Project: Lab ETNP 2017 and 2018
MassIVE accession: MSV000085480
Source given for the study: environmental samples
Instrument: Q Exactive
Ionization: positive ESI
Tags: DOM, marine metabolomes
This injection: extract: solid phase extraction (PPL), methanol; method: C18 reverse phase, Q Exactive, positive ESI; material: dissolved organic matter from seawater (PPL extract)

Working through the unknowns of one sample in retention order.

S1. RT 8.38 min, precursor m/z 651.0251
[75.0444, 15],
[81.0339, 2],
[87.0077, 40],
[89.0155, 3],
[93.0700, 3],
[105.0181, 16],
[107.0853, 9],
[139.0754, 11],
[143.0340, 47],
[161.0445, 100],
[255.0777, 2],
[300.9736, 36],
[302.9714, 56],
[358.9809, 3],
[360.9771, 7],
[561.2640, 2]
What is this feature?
Low-mass fragments fit 161.0445 C6H9O5+, 143.0340 C6H7O4+, 107.0853 C8H11+, 105.0181 C3H5O4+, 87.0077 C3H3O3+, 75.0444 C3H7O2+. No confident formula. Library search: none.

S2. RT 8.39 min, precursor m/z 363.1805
[93.0699, 21] "C7H9+",
[95.0855, 21] "C7H11+",
[105.0699, 24] "C8H9+",
[107.0854, 29] "C8H11+",
[109.0649, 22] "C7H9O+",
[119.0854, 25] "C9H11+",
[133.1010, 31],
[145.1016, 26],
[157.1012, 23] "C12H13+",
[159.1166, 23] "C12H15+",
[183.1169, 21] "C14H15+",
[197.1326, 21] "C15H17+",
[225.1267, 22] "C16H17O+",
[229.1224, 29] "C15H17O2+",
[243.1383, 23] "C16H19O2+",
[257.1530, 22] "C17H21O2+",
[267.1382, 22] "C18H19O2+",
[271.1350, 22],
[271.1666, 24],
[285.1478, 34] "C18H21O3+",
[299.1640, 24] "C19H23O3+",
[303.1581, 35] "C18H23O4+",
[317.1735, 26] "C19H25O4+",
[331.1533, 24] "C19H23O5+",
[345.1694, 42] "C20H25O5+",
[345.2070, 29],
[346.2104, 40],
[363.1790, 100] "C20H27O6+ precursor"
Identity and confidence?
C20H27O6+; most likely C20H26O6 as [M+H]+. No structure assigned. Estimated probability 0.84.

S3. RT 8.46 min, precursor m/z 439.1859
[93.0700, 9] "C7H9+",
[95.0492, 8] "C6H7O+",
[95.0857, 8] "C7H11+",
[97.0647, 7] "C6H9O+",
[105.0701, 8] "C8H9+",
[107.0856, 9] "C8H11+",
[109.0649, 10] "C7H9O+",
[119.0857, 10] "C9H11+",
[121.1012, 8] "C9H13+",
[135.0806, 7] "C9H11O+",
[145.1013, 8],
[147.0805, 8] "C10H11O+",
[159.0807, 7] "C11H11O+",
[161.0965, 8] "C11H13O+",
[187.1117, 8] "C13H15O+",
[243.1150, 10],
[305.1275, 11] "C19H17N2O2+",
[311.1356, 10] "C15H21NO6+•",
[323.1387, 68] "C19H19N2O3+",
[337.1544, 15] "C20H21N2O3+",
[347.1414, 8],
[361.1559, 26] "C22H21N2O3+",
[365.1498, 100] "C21H21N2O4+",
[389.1517, 10],
[397.1757, 39] "C22H25N2O5+",
[407.1611, 14] "C23H23N2O5+",
[421.1749, 21] "C24H25N2O5+",
[439.1843, 35] "C24H27N2O6+ precursor"
Annotation?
C24H27N2O6+; most likely C24H26N2O6 as [M+H]+. No structure assigned. Estimated probability 0.89.

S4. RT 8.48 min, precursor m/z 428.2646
[83.0493, 26] "C5H7O+",
[93.0700, 8] "C7H9+",
[95.0492, 30] "C6H7O+",
[95.0855, 18] "C7H11+",
[97.0649, 8] "C6H9O+",
[107.0856, 12] "C8H11+",
[109.0649, 24] "C7H9O+",
[121.1012, 9] "C9H13+",
[123.0804, 15] "C8H11O+",
[125.0598, 14] "C7H9O2+",
[133.1013, 9],
[137.0961, 13] "C9H13O+",
[139.1120, 12] "C9H15O+",
[140.1070, 12] "C8H14NO+",
[157.0861, 22] "C8H13O3+",
[161.0960, 11] "C11H13O+",
[163.1117, 7] "C11H15O+",
[165.0911, 100] "C10H13O2+",
[179.1430, 8] "C12H19O+",
[189.0910, 9] "C12H13O2+",
[197.1172, 64] "C11H17O3+",
[214.1440, 15] "C11H20NO3+",
[215.1279, 8] "C11H19O4+",
[221.1170, 10] "C13H17O3+",
[254.1752, 8] "C14H24NO3+",
[285.1850, 11] "C19H25O2+",
[317.2113, 11] "C20H29O3+",
[392.2432, 9] "C22H34NO5+"
What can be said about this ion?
C22H38NO7+; most likely C22H37NO7 as [M+H]+. No structure assigned. Estimated probability 0.89.

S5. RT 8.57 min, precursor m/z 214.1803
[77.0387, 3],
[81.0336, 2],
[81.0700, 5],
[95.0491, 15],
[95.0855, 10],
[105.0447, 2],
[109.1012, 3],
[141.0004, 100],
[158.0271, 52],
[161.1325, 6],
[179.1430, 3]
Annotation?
Ion formula C12H24NO2+; adduct and structure open. Some main peaks are unassigned, so the spectrum may be mixed.

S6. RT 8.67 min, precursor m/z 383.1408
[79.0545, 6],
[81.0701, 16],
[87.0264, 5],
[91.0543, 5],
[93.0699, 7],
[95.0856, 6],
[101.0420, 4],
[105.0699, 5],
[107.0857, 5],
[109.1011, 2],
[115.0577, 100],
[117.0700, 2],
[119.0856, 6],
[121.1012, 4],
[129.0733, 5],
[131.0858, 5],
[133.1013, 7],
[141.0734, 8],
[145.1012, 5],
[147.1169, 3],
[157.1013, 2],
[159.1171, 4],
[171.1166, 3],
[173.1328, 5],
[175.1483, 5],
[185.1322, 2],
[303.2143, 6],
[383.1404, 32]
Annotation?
Low-mass fragments fit 119.0856 C9H11+, 107.0857 C8H11+, 95.0856 C7H11+, 93.0699 C7H9+, 91.0543 C7H7+, 81.0701 C6H9+, 79.0545 C6H7+. No confident formula. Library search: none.

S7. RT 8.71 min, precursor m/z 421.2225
[81.0701, 44] "C6H9+",
[93.0702, 67] "C7H9+",
[95.0854, 53] "C7H11+",
[97.0649, 51] "C6H9O+",
[105.0701, 61] "C8H9+",
[107.0855, 57] "C8H11+",
[109.0649, 46] "C7H9O+",
[109.1013, 49] "C8H13+",
[119.0855, 63] "C9H11+",
[121.0649, 58] "C8H9O+",
[121.1015, 63] "C9H13+",
[123.0801, 100] "C8H11O+",
[131.0854, 50] "C10H11+",
[133.1011, 62],
[135.0804, 46] "C9H11O+",
[141.0910, 51] "C8H13O2+",
[145.1013, 54],
[147.1170, 42] "C11H15+",
[149.0963, 52] "C10H13O+",
[157.1012, 48] "C12H13+",
[159.0807, 47] "C11H11O+",
[159.1169, 49] "C12H15+",
[161.0964, 57] "C11H13O+",
[173.0958, 44] "C12H13O+",
[183.1170, 52] "C14H15+",
[185.0960, 43] "C13H13O+",
[191.1069, 43] "C12H15O2+",
[389.1954, 48] "C22H29O6+"
Best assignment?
C23H33O7+; most likely C23H32O7 as [M+H]+. No structure assigned. Estimated probability 0.82.

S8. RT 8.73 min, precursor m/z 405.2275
[81.0700, 65] "C6H9+",
[95.0491, 46] "C6H7O+",
[95.0855, 69] "C7H11+",
[105.0699, 79] "C8H9+",
[107.0854, 100] "C8H11+",
[109.0647, 71] "C7H9O+",
[109.1012, 50] "C8H13+",
[111.0804, 53] "C7H11O+",
[119.0851, 73] "C9H11+",
[121.0648, 56] "C8H9O+",
[121.1010, 62] "C9H13+",
[123.0803, 67] "C8H11O+",
[133.1011, 55],
[135.0805, 62] "C9H11O+",
[147.0804, 62] "C10H11O+",
[151.0750, 57] "C9H11O2+",
[157.1012, 81] "C12H13+",
[159.1170, 57] "C12H15+",
[171.1171, 67] "C13H15+",
[175.1118, 53] "C12H15O+",
[211.1107, 49],
[243.1388, 46] "C16H19O2+",
[327.1942, 46] "C21H27O3+",
[355.1918, 59] "C22H27O4+",
[373.1602, 87],
[373.2022, 50] "C22H29O5+",
[387.1788, 57],
[387.2177, 63] "C23H31O5+"
Which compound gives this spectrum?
C23H33O6+; most likely C23H32O6 as [M+H]+. No structure assigned. Estimated probability 0.83.
Ranked candidates for C23H32O6 [M+H]+: 0.06 COC1=CC(C)C2CC3OC(=O)CC4(O)C(C)C5CCOC5C(C2(C)C1=O)C34C; 0.05 1alpha-O-Methylquassin, COC1=CC(C)C2CC3OC(=O)CC4C(C)=C(OC)C(=O)C(C34C)C2(C)C1OC; 0.89 not listed

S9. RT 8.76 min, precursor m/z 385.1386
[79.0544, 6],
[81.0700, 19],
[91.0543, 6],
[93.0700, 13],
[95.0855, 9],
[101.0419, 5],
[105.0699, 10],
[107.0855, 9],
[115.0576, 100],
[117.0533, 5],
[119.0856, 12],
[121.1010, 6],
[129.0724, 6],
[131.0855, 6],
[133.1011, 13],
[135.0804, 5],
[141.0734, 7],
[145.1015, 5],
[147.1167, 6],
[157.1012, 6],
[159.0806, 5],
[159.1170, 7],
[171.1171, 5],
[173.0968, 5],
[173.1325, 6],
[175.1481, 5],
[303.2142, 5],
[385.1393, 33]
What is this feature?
Low-mass fragments fit 173.1325 C13H17+, 159.1170 C12H15+, 157.1012 C12H13+, 147.1167 C11H15+, 131.0855 C10H11+, 121.1010 C9H13+, 119.0856 C9H11+, 107.0855 C8H11+, 105.0699 C8H9+, 95.0855 C7H11+, 93.0700 C7H9+, 91.0543 C7H7+, 81.0700 C6H9+, 79.0544 C6H7+. Formula candidates: C23H26ClOS+ (score 0.10, explains 92%). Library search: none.

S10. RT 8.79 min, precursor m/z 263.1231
[77.0058, 26] "C2H5OS+",
[79.0545, 14] "C6H7+",
[81.0701, 61] "C6H9+",
[83.0857, 10] "C6H11+",
[93.0700, 28] "C7H9+",
[95.0856, 85] "C7H11+",
[97.1013, 7] "C7H13+",
[103.0213, 15] "C4H7OS+",
[105.0700, 9] "C8H9+",
[107.0856, 39] "C8H11+",
[109.1013, 29] "C8H13+",
[117.0370, 31] "C5H9OS+",
[119.0527, 10] "C5H11OS+",
[119.0857, 8] "C9H11+",
[121.1013, 58] "C9H13+",
[123.1169, 12] "C9H15+",
[129.0466, 10] "C7H10Cl+",
[133.1014, 8],
[135.1169, 23] "C10H15+",
[137.1326, 27] "C10H17+",
[143.0624, 20] "C8H12Cl+",
[157.0779, 13] "C9H14Cl+",
[175.1483, 7] "C13H19+",
[177.1640, 70] "C13H21+",
[203.1068, 10],
[227.1466, 61] "C13H23OS+",
[245.1536, 11],
[263.1234, 100] "C13H24ClOS+ precursor"
Best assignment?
Best ion formula, uncertain: C13H24ClOS+. Estimated probability 0.53.

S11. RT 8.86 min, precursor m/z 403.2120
[79.0545, 16] "C6H7+",
[81.0701, 20] "C6H9+",
[95.0493, 17] "C6H7O+",
[95.0856, 16] "C7H11+",
[105.0700, 19] "C8H9+",
[107.0853, 25] "C8H11+",
[109.0649, 15] "C7H9O+",
[109.1012, 17] "C8H13+",
[119.0855, 23] "C9H11+",
[121.1013, 18] "C9H13+",
[133.1011, 17],
[143.0858, 15] "C11H11+",
[145.1013, 20],
[149.0964, 15] "C10H13O+",
[157.1015, 17] "C12H13+",
[159.0808, 17] "C11H11O+",
[159.1172, 16] "C12H15+",
[161.0964, 15] "C11H13O+",
[173.0962, 21] "C12H13O+",
[175.1116, 16] "C12H15O+",
[195.1173, 18] "C15H15+",
[203.1067, 16] "C13H15O2+",
[237.1640, 16] "C18H21+",
[297.1852, 16] "C20H25O2+",
[325.1804, 16] "C21H25O3+",
[371.1849, 17] "C22H27O5+",
[385.1985, 35],
[403.2137, 100] "C23H31O6+ precursor"
What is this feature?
Ion formula C23H31O6+; adduct and structure open. Estimated probability 0.99.

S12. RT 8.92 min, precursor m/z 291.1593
[95.0856, 23] "C7H11+",
[105.0703, 25] "C8H9+",
[107.0857, 22] "C8H11+",
[119.0857, 24] "C9H11+",
[121.0649, 21] "C8H9O+",
[121.1014, 38] "C9H13+",
[133.1013, 22],
[135.0806, 22] "C9H11O+",
[145.1013, 31],
[157.1012, 38] "C12H13+",
[159.1169, 34] "C12H15+",
[161.0963, 22] "C11H13O+",
[171.1172, 38] "C13H15+",
[173.0970, 24] "C12H13O+",
[173.1325, 26] "C13H17+",
[185.1326, 33] "C14H17+",
[189.0910, 22] "C12H13O2+",
[189.1274, 28] "C13H17O+",
[193.0862, 20] "C11H13O3+",
[199.1120, 30] "C14H15O+",
[213.1276, 36] "C15H17O+",
[217.1221, 27] "C14H17O2+",
[231.1386, 60] "C15H19O2+",
[245.1535, 26] "C16H21O2+",
[259.1319, 34] "C16H19O3+",
[273.1488, 41] "C17H21O3+",
[273.1852, 65],
[291.1590, 100] "C17H23O4+ precursor"
What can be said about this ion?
Ion formula C17H23O4+; adduct and structure open. Estimated probability 0.99.

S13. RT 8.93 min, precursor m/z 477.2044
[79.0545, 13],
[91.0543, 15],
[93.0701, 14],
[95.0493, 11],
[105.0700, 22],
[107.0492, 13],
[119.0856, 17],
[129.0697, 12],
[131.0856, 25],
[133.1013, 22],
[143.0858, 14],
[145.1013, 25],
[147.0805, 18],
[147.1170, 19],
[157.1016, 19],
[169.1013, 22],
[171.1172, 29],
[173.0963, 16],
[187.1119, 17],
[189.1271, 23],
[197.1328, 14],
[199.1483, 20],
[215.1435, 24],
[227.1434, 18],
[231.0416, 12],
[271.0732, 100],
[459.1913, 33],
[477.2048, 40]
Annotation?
Formula candidates: C25H34O7P+ (score 0.75, explains 100%). Top candidate: [M+H]+ of C25H33O7P. If C25H34O7P+: fragment formulas: 459.1913 C25H32O6P+, 271.0732 C12H16O5P+, 231.0416 C9H12O5P+, 227.1434 C16H19O+, 215.1435 C15H19O+, 199.1483 C15H19+, 197.1328 C15H17+, 189.1271 C13H17O+, 187.1119 C13H15O+, 173.0963 C12H13O+, 171.1172 C13H15+, 169.1013 C13H13+, 157.1016 C12H13+, 147.1170 C11H15+, 147.0805 C10H11O+, 143.0858 C11H11+, 131.0856 C10H11+, 129.0697 C10H9+, 119.0856 C9H11+, 107.0492 C7H7O+, 105.0700 C8H9+, 95.0493 C6H7O+, 93.0701 C7H9+, 91.0543 C7H7+, 79.0545 C6H7+. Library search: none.

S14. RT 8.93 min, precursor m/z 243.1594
[79.0545, 2],
[81.0701, 15] "C6H9+",
[91.0543, 8] "C7H7+",
[93.0699, 3],
[95.0492, 2],
[95.0856, 3],
[97.0650, 5] "C6H9O+",
[105.0700, 12] "C8H9+",
[107.0856, 5] "C8H11+",
[109.0650, 4],
[119.0856, 12] "C9H11+",
[121.1013, 7] "C9H13+",
[123.1169, 14] "C9H15+",
[129.0698, 2],
[133.1012, 6],
[147.1169, 77] "C11H15+",
[157.1013, 14] "C12H13+",
[165.1276, 36] "C11H17O+",
[175.1119, 20] "C12H15O+",
[193.1225, 14] "C12H17O2+",
[211.1328, 8] "C12H19O3+",
[229.1437, 100] "C12H21O4+"
What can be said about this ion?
A weak lead: FA 12:2;O2 methyl ester, C13H22O4, [M+H]+. Estimated probability 0.55.

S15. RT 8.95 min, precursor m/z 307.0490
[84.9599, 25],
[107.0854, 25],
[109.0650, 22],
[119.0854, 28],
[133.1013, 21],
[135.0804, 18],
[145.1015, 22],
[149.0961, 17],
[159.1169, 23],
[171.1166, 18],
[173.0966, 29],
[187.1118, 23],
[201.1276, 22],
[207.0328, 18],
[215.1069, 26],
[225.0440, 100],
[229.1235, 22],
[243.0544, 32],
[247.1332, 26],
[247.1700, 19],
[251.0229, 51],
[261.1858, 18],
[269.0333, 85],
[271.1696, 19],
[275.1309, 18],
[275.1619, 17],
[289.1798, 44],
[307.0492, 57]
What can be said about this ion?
Reads as metal adduct ion. A better scan would help confirm this. Estimated probability 0.86.

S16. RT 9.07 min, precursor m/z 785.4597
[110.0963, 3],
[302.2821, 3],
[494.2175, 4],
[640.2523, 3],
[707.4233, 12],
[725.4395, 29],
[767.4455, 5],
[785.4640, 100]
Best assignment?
Mass differences fit C2H4O2 to 725.4395. Low-mass fragments fit 110.0963 C7H12N+. No confident formula. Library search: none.

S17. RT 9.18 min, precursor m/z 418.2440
[81.0701, 13] "C6H9+",
[97.0648, 16] "C6H9O+",
[123.0806, 13] "C8H11O+",
[141.0548, 14] "C7H9O3+",
[157.1017, 15] "C12H13+",
[171.1162, 19] "C13H15+",
[173.1326, 14] "C13H17+",
[185.0960, 33] "C13H13O+",
[199.1120, 46] "C14H15O+",
[201.1273, 14] "C14H17O+",
[217.1226, 42] "C14H17O2+",
[227.1067, 65] "C15H15O2+",
[231.1373, 19],
[245.1172, 65],
[259.1330, 84],
[277.1430, 100],
[287.1280, 32] "C17H19O4+",
[291.1576, 34],
[293.1742, 51] "C17H25O4+",
[305.1363, 32],
[309.1697, 57] "C17H25O5+",
[319.1546, 30] "C18H23O5+",
[323.1496, 21] "C17H23O6+",
[325.2008, 32] "C18H29O5+",
[337.1642, 82] "C18H25O6+",
[351.1807, 26] "C19H27O6+",
[355.1783, 28],
[387.2026, 22] "C19H31O8+"
Identity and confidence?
C20H36NO8+; most likely C20H32O8 as [M+NH4]+. No structure assigned. Estimated probability 0.97.

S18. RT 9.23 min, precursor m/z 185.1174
[79.0544, 22] "C6H7+",
[81.0700, 15] "C6H9+",
[83.0492, 4],
[83.0856, 35] "C6H11+",
[91.0542, 3],
[93.0699, 10] "C7H9+",
[97.1012, 100] "C7H13+",
[107.0854, 35] "C8H11+",
[111.0804, 3],
[117.0698, 3],
[125.0960, 52] "C8H13O+",
[135.0803, 9] "C9H11O+"
Identity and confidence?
Tentatively COC(=O)CCCCCCCC(=O)O (C10H18O4, [M+H-H2O]+). Estimated probability 0.60.
Ranked candidates for C10H18O4 [M+H-H2O]+: 0.60 COC(=O)CCCCCCCC(=O)O; 0.06 Sebacic acid, O=C(O)CCCCCCCCC(=O)O; 0.34 not listed

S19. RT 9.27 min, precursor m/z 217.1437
[79.0544, 7] "C6H7+",
[81.0700, 5] "C6H9+",
[83.0856, 17] "C6H11+",
[93.0699, 7] "C7H9+",
[97.1012, 70] "C7H13+",
[107.0855, 29] "C8H11+",
[111.0804, 3],
[125.0961, 100] "C8H13O+",
[135.0804, 23] "C9H11O+",
[153.0910, 19] "C9H13O2+",
[157.1223, 9] "C9H17O2+ from *CCCCCCCC(=O)OC",
[171.1018, 4],
[185.1172, 4],
[203.1277, 54] "C10H19O4+"
Annotation?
[M+H]+ of C11H20O4, probably Dimethyl azelate, COC(=O)CCCCCCCC(=O)OC. Estimated probability 0.71.
Ranked candidates for C11H20O4 [M+H]+: 0.71 Dimethyl azelate, COC(=O)CCCCCCCC(=O)OC; 0.04 10-Methoxy-10-oxodecanoic acid, COC(=O)CCCCCCCCC(=O)O; 0.25 not listed
